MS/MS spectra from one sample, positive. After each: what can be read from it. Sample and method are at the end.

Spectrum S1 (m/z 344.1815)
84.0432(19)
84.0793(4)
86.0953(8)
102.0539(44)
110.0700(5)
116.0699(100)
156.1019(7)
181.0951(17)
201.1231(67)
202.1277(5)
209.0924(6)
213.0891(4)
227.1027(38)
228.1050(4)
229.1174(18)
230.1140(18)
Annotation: Tentatively Glu-Val-Pro, CC(C)C(NC(=O)C(N)CCC(=O)O)C(=O)N1CCCC1C(=O)O or a related isomer (C15H25N3O6, [M+H]+). Likely class: Carboxylic acids and derivatives. Confidence 0.55. RT 76 s.
Assigned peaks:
230.1140 C9H16N3O4+
229.1174 C10H17N2O4+
227.1027 C10H15N2O4+
209.0924 C10H13N2O3+
201.1231 C9H17N2O3+
156.1019 C8H14NO2+
116.0699 C5H10NO2+
Ranked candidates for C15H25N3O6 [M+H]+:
Glu-Val-Pro, CC(C)C(NC(=O)C(N)CCC(=O)O)C(=O)N1CCCC1C(=O)O (55%)
none of these (45%)

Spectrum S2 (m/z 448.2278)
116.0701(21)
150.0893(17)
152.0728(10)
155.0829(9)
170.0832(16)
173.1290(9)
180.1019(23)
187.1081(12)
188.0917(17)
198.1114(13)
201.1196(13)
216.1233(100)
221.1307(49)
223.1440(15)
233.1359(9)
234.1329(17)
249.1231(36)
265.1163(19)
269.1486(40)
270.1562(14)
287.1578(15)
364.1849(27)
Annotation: Likely formula C19H33N3O9 ([M+H]+, ion C19H34N3O9+). Confidence 0.84. RT 78 s.
Assigned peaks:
364.1849 C18H26N3O5+ (CH8O4 lost)
270.1562 C10H24NO7+
269.1486 C13H21N2O4+
234.1329 C10H20NO5+
223.1440 C12H19N2O2+
216.1233 C10H18NO4+
198.1114 C10H16NO3+
188.0917 C8H14NO4+
187.1081 C8H15N2O3+
180.1019 C10H14NO2+
173.1290 C8H17N2O2+
170.0832 C11H10N2+•
116.0701 C5H10NO2+
Ranked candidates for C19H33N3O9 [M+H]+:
CC(NC(=O)C(NCC(=O)C(O)C(O)C(O)CO)C(C)C)C(=O)N1CCCC1C(=O)O (in silico) (18%)
none of these (82%)

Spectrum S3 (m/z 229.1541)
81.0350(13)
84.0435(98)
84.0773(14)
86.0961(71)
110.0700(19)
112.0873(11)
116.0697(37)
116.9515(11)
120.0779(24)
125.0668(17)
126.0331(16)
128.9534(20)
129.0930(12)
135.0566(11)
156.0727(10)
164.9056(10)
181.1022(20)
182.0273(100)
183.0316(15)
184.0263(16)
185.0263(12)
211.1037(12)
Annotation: Ion formula probably C11H21N2O3+. A better scan would help confirm this. RT 78 s.

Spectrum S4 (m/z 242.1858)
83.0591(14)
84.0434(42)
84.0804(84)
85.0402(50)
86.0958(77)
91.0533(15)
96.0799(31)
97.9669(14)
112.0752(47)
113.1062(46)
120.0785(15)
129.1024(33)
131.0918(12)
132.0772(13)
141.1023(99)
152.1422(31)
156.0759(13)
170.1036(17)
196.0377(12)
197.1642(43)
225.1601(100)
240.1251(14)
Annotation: The ion is C12H24N3O2+. A better scan would help confirm this. Confidence 0.90. RT 78 s.
Assigned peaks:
225.1601 C12H21N2O2+ (NH3 lost)
197.1642 C11H21N2O+ (CH3NO lost)
156.0759 C6H10N3O2+ (C6H14 lost)
141.1023 C7H13N2O+
132.0772 C4H10N3O2+
129.1024 C6H13N2O+
112.0752 C6H10NO+
96.0799 C6H10N+
91.0533 C7H7+
86.0958 C5H12N+
85.0402 C3H5N2O+
84.0804 C5H10N+
Ranked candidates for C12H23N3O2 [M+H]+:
3-(4-aminobutyl)-6-(2-methylpropyl)piperazine-2,5-dione, CC(C)CC1NC(=O)C(CCCCN)NC1=O (12%)
none of these (88%)

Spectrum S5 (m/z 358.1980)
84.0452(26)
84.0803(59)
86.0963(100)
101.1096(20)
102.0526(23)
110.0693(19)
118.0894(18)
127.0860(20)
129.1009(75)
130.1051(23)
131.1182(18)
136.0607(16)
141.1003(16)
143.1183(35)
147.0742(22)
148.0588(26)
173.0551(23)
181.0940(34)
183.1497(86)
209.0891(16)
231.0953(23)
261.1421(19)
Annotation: Ion formula probably C16H28N3O6+. A better scan would help confirm this. Confidence 0.84. RT 79 s.
Assigned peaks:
183.1497 C10H19N2O+
173.0551 C6H9N2O4+
143.1183 C7H15N2O+
136.0607 C4H10NO4+
131.1182 C6H15N2O+
127.0860 C6H11N2O+
86.0963 C5H12N+
84.0803 C5H10N+
84.0452 C4H6NO+

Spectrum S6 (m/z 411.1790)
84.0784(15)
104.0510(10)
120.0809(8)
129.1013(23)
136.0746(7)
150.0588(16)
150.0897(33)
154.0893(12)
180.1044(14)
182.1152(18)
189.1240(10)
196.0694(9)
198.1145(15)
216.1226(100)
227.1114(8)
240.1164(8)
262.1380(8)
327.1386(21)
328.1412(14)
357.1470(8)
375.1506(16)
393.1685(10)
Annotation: Likely formula C16H30N2O8S ([M+H]+, ion C16H31N2O8S+). A better scan would help confirm this. Confidence 0.79. RT 80 s.
Assigned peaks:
393.1685 C16H29N2O7S+ (H2O lost)
357.1470 C16H25N2O5S+ (3 H2O lost)
328.1412 C12H26NO7S+ (C4H5NO lost)
327.1386 C15H23N2O4S+ (CH8O4 lost)
227.1114 C8H19O7+
216.1226 C10H18NO4+
198.1145 C13H14N2+•
189.1240 C8H17N2O3+
180.1044 C7H18NO2S+
150.0588 C5H12NO2S+
129.1013 C6H13N2O+
120.0809 C8H10N+
Ranked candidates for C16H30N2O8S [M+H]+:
CSCCC(NC(=O)C(NCC(=O)C(O)C(O)C(O)CO)C(C)C)C(=O)O (in silico) (7%)
CSCCC(NC(=O)C(NCC1(O)OCC(O)C(O)C1O)C(C)C)C(=O)O (in silico) (3%)
none of these (90%)

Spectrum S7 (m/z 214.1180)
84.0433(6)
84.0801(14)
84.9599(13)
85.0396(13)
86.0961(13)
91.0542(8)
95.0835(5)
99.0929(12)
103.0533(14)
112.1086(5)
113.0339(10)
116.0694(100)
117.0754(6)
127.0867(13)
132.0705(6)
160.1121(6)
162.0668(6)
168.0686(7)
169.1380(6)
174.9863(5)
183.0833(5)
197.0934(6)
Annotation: The ion is C9H16N3O3+. A better scan would help confirm this. RT 80 s.

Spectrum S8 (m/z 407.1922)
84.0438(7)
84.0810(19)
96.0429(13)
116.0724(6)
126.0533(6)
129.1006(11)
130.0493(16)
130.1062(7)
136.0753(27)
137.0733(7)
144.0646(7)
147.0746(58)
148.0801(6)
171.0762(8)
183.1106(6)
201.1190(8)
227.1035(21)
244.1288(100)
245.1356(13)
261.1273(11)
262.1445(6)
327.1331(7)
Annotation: Likely formula C19H26N4O6 ([M+H]+, ion C19H27N4O6+). Confidence 0.74. RT 82 s.
Assigned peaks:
327.1331 C18H19N2O4+ (CH8N2O2 lost)
262.1445 C15H20NO3+
261.1273 C17H15N3+•
244.1288 C10H18N3O4+
227.1035 C10H15N2O4+
171.0762 C7H11N2O3+
136.0753 C8H10NO+
130.0493 C5H8NO3+
84.0810 C5H10N+
84.0438 C4H6NO+
Ranked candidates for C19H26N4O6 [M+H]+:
Tyr-Pro-Gln, NC(=O)CCC(NC(=O)C1CCCN1C(=O)C(N)Cc1ccc(O)cc1)C(=O)O (32%)
CC(NC(=O)CNC(=O)C1CCCN1C(=O)C(N)Cc1ccc(O)cc1)C(=O)O (in silico) (3%)
none of these (65%)

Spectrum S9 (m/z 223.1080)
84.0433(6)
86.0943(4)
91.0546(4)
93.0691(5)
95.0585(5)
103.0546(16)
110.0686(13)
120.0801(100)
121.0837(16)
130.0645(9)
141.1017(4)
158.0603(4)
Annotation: Likely formula C11H14N2O3 ([M+H]+, ion C11H15N2O3+). Likely class: Carboxylic acids and derivatives. Confidence 0.87. RT 83 s.
Assigned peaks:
158.0603 C10H8NO+ (CH7NO2 lost)
141.1017 C7H13N2O+ (C4H2O2 lost)
130.0645 C9H8N+ (C2H7NO3 lost)
120.0801 C8H10N+
103.0546 C8H7+
93.0691 C7H9+
91.0546 C7H7+

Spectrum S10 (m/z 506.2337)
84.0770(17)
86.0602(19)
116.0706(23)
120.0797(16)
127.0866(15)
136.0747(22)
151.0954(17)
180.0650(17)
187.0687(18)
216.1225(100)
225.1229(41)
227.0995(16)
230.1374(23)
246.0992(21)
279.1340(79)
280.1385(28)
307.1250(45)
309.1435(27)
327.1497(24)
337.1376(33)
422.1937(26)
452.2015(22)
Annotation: Likely formula C21H35N3O11 ([M+H]+, ion C21H36N3O11+). Confidence 0.71. RT 84 s.
Assigned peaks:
452.2015 C21H30N3O8+ (3 H2O lost)
422.1937 C20H28N3O7+ (CH8O4 lost)
309.1435 C15H21N2O5+
279.1340 C14H19N2O4+
246.0992 C13H14N2O3+•
230.1374 C11H20NO4+
225.1229 C11H17N2O3+
216.1225 C10H18NO4+
180.0650 C9H10NO3+
136.0747 C8H10NO+
127.0866 C6H11N2O+
116.0706 C5H10NO2+
86.0602 C4H8NO+
Ranked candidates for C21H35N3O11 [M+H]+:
CC(C)C(NCC(=O)C(O)C(O)C(O)CO)C(=O)NC(CCC(=O)O)C(=O)N1CCCC1C(=O)O (in silico) (13%)
none of these (87%)

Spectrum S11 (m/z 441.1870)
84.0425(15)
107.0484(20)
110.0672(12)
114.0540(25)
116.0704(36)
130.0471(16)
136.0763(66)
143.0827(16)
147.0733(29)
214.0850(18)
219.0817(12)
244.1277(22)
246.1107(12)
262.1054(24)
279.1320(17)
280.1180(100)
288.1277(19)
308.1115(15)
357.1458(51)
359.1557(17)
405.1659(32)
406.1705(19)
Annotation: Ion formula probably C20H29N2O9+. Confidence 0.52. RT 84 s.
Assigned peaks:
405.1659 C20H25N2O7+ (2 H2O lost)
359.1557 C16H25NO8+•
357.1458 C19H21N2O5+ (CH8O4 lost)
308.1115 C15H18NO6+
288.1277 C9H22NO9+
280.1180 C14H18NO5+
219.0817 C16H11O+
214.0850 C13H12NO2+
136.0763 C8H10NO+
116.0704 C5H10NO2+
114.0540 C5H8NO2+
107.0484 C7H7O+
Ranked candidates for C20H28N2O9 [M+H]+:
O=C(CNC(Cc1ccc(O)cc1)C(=O)N1CCCC1C(=O)O)C(O)C(O)C(O)CO (in silico) (8%)
O=C(O)C1CCCN1C(=O)C(Cc1ccc(O)cc1)NCC1(O)OC(CO)C(O)C1O (in silico) (4%)
none of these (88%)

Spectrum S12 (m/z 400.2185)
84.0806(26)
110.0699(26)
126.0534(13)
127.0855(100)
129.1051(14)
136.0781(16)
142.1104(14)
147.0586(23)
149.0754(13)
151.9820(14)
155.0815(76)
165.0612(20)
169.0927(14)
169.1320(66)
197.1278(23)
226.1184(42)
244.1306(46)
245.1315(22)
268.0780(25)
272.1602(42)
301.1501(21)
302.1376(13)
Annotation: By mass alone: 84.0806 C5H10N+. Possible markers: 84.0806 (lysine or pipecolate immonium). Formula: undetermined. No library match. RT 84 s.

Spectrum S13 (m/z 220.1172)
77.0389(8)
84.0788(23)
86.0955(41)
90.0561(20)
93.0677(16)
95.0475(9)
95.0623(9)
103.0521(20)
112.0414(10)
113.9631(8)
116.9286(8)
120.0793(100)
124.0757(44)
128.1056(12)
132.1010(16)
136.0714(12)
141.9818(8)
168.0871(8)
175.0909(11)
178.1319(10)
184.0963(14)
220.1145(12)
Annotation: The ion is C9H18NO5+. A better scan would help confirm this. RT 85 s.

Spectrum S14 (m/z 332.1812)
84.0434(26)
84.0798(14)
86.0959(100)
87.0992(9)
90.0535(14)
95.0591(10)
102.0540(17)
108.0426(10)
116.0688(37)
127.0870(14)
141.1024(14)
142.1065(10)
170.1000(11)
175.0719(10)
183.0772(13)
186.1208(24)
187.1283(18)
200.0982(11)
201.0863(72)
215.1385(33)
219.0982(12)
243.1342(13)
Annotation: Ion formula probably C14H26N3O6+. Confidence 0.58. RT 86 s.
Assigned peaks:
243.1342 C11H19N2O4+ (C3H7NO2 lost)
219.0982 C8H15N2O5+
215.1385 C10H19N2O3+
201.0863 C8H13N2O4+
183.0772 C8H11N2O3+
175.0719 C6H11N2O4+
141.1024 C7H13N2O+
127.0870 C6H11N2O+
102.0540 C4H8NO2+
86.0959 C5H12N+
84.0434 C4H6NO+
Ranked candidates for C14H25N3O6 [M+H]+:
Ile-Glu-Ala, CCC(C)C(N)C(=O)NC(CCC(=O)O)C(=O)NC(C)C(=O)O (22%)
none of these (78%)

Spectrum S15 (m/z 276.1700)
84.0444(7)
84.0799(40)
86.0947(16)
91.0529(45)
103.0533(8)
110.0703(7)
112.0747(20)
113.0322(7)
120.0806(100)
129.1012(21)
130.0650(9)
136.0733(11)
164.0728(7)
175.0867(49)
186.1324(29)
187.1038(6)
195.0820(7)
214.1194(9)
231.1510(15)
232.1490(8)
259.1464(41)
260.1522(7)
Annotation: Likely formula C15H21N3O2 ([M+H]+, ion C15H22N3O2+). A better scan would help confirm this. Confidence 0.78. RT 87 s.
Assigned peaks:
175.0867 C10H11N2O+
130.0650 C9H8N+
120.0806 C8H10N+
112.0747 C6H10NO+
110.0703 C5H8N3+
103.0533 C8H7+
84.0799 C5H10N+
84.0444 C4H6NO+
Ranked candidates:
3-(4-aminobutyl)-6-benzylpiperazine-2,5-dione, NCCCCC1NC(=O)C(Cc2ccccc2)NC1=O as [M+H]+ (12%)
Lysylphenylalanine, NCCCCC(N)C(=O)NC(Cc1ccccc1)C(=O)O as [M+H-H2O]+ (4%)
CC1(C(N)=O)CCCN1C(=O)CNCc1ccccc1 as [M+H]+ (in silico) (4%)
none of these (80%)

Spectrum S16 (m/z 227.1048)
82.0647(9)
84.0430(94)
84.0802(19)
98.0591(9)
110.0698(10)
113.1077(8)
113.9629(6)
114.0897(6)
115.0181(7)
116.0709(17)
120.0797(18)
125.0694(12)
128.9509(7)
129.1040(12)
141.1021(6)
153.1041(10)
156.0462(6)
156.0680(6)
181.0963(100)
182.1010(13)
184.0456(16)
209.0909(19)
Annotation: By mass alone: 116.0709 C5H10NO2+, 113.1077 C6H13N2+, 84.0802 C5H10N+, 82.0647 C5H8N+. Possible markers: 84.0802 (lysine or pipecolate immonium). Formula: undetermined. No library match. RT 87 s.

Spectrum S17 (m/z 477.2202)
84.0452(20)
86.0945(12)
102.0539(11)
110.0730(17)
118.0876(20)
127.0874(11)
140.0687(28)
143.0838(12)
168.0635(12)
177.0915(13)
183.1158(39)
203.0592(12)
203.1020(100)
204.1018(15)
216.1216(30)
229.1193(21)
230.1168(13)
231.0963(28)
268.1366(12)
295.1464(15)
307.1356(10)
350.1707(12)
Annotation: Likely formula C19H32N4O10 ([M+H]+, ion C19H33N4O10+). A better scan would help confirm this. Confidence 0.88. RT 87 s.
Assigned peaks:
350.1707 C17H24N3O5+
231.0963 C9H15N2O5+
230.1168 C14H16NO2+
229.1193 C10H17N2O4+
204.1018 C12H14NO2+
203.1020 C8H15N2O4+
183.1158 C14H15+
177.0915 C11H13O2+
140.0687 C5H8N4O+•
127.0874 C6H11N2O+
84.0452 C4H6NO+

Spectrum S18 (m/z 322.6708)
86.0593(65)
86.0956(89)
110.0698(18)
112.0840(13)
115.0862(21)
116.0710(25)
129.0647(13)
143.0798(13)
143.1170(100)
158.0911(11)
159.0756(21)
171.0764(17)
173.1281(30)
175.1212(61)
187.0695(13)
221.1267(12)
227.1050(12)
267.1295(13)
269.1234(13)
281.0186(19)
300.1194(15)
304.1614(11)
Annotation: By mass alone: 116.0710 C5H10NO2+, 115.0862 C5H11N2O+, 86.0956 C5H12N+, 86.0593 C4H8NO+. Possible markers: 86.0956 (leucine or isoleucine immonium). Formula: undetermined. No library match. RT 88 s.

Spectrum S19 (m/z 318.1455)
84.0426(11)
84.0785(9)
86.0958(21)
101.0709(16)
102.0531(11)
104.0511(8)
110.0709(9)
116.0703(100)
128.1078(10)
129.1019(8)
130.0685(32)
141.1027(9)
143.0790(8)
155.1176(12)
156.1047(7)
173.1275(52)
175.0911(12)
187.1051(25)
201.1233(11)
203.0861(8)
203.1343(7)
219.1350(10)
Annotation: Ion formula probably C16H20N3O4+. The call may need more than this one scan. Confidence 0.71. RT 88 s.
Assigned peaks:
155.1176 C8H15N2O+
141.1027 C7H13N2O+
129.1019 C6H13N2O+
128.1078 C7H14NO+
116.0703 C5H10NO2+
110.0709 C5H8N3+
101.0709 C4H9N2O+
86.0958 C5H12N+

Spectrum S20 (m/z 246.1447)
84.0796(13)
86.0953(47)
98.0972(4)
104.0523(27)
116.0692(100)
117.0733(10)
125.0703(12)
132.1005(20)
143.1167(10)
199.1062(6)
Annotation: The ion is C10H20N3O4+. A better scan would help confirm this. RT 89 s.

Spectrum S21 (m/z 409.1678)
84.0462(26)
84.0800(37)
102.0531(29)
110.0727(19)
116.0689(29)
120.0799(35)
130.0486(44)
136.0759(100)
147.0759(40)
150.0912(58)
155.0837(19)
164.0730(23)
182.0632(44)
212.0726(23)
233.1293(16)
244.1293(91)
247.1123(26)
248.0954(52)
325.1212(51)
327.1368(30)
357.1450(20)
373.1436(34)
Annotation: By mass alone: 147.0759 C5H11N2O3+, 136.0759 C8H10NO+, 120.0799 C8H10N+, 84.0800 C5H10N+. Possible markers: 136.0759 (tyrosine immonium), 120.0799 (phenylalanine immonium), 84.0800 (lysine or pipecolate immonium). Formula: undetermined. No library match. RT 89 s.

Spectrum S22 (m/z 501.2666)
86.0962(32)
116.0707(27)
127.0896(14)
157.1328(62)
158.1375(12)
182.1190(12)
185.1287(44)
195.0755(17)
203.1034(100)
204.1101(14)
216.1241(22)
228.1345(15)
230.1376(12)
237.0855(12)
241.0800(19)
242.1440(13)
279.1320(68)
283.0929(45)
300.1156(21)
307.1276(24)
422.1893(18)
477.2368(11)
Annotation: Likely formula C21H36N6O8 ([M+H]+, ion C21H37N6O8+). Likely class: Polypeptides. Confidence 0.89. RT 90 s.
Assigned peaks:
422.1893 C18H26N6O6+•
300.1156 C7H18N5O8+
283.0929 C12H15N2O6+
228.1345 C10H18N3O3+
195.0755 C9H11N2O3+
185.1287 C9H17N2O2+
157.1328 C8H17N2O+
116.0707 C5H10NO2+
86.0962 C5H12N+

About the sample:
Sample origin: Porphyromonas sp. oral taxon 278
Acquired on: maXis
Preparation in this study: Cultures frozen, freeze-thawed, extracted with methanol, dried and resuspended in 50% methanol with sulfadimethoxine. Thermo UltiMate UPLC, Kinetex polar C18, Bruker maXis HD Q-ToF, positive ESI MS/MS.
Time: 72 h anaerobic incubation
Method: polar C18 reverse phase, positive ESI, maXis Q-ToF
Material: bacterial culture
Medium: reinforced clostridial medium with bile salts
Extract: methanol
Strain: Porphyromonas sp. W7784
Dataset: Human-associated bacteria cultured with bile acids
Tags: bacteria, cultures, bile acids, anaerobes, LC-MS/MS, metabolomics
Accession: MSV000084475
